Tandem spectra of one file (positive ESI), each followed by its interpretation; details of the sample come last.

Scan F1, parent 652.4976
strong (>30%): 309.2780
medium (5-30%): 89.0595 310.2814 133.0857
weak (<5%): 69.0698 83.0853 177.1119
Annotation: Tentatively CCCCCCCCC=CCCCCCCCC(=O)OCCOCCOCCOCCOCCOCCOCCOCCO or a related isomer (C34H66O10, [M+NH4]+). Likely class: Fatty Acyls. Observed at 8.5 min.
Annotated peaks: 309.2780: C20H37O2+
Possible structures for C34H66O10 [M+NH4]+ (probability): CCCCCCCCC=CCCCCCCCC(=O)OCCOCCOCCOCCOCCOCCOCCOCCO: 0.59 | other: 0.41

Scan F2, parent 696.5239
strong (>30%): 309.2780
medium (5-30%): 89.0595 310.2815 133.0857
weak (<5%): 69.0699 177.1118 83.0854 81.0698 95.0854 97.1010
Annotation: Tentatively CCCCCCCCC=CCCCCCCCC(=O)OCCOCCOCCOCCOCCOCCOCCOCCOCCO or a related isomer (C36H70O11, [M+NH4]+). Likely class: Fatty Acyls. Observed at 8.4 min.
Annotated peaks: 309.2780: C20H37O2+ | 133.0857: C6H13O3+ | 89.0595: C4H9O2+
Possible structures for C36H70O11 [M+NH4]+ (probability): CCCCCCCCC=CCCCCCCCC(=O)OCCOCCOCCOCCOCCOCCOCCOCCOCCO: 0.65 | other: 0.35

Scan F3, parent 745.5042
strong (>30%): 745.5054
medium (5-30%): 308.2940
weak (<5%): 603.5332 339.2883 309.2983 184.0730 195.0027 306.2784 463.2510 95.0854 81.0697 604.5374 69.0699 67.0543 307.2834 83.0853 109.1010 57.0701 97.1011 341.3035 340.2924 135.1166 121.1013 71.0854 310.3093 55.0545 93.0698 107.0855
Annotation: Ion C38H74NaO12+, likely [M+Na]+ of C38H74O12; structure open. This ion alone may not settle the call. Observed at 8.4 min.
Annotated peaks: 745.5054: C38H74NaO12+ precursor | 463.2510: C20H40NaO10+ | 341.3035: C21H41O3+ | 339.2883: C21H39O3+ | 184.0730: C9H12O4+• | 135.1166: C10H15+ | 121.1013: C9H13+ | 109.1010: C8H13+ | 107.0855: C8H11+ | 97.1011: C7H13+ | 95.0854: C7H11+ | 93.0698: C7H9+ | 83.0853: C6H11+ | 81.0697: C6H9+ | 71.0854: C5H11+ | 69.0699: C5H9+ | 67.0543: C5H7+ | 57.0701: C4H9+ | 55.0545: C4H7+

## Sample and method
Sample origin: Alternaria
MS platform: Q Exactive
Preparation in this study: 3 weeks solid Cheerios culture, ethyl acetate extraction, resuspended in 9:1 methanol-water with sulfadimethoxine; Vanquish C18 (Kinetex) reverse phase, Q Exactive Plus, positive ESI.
Time: 3 weeks
Material: fungal culture extract
Extract: ethyl acetate
Method: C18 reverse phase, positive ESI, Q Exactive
Data set: Chemical and Genetic Fungal Diversity
Tags: LCMS, ALTERNARIA
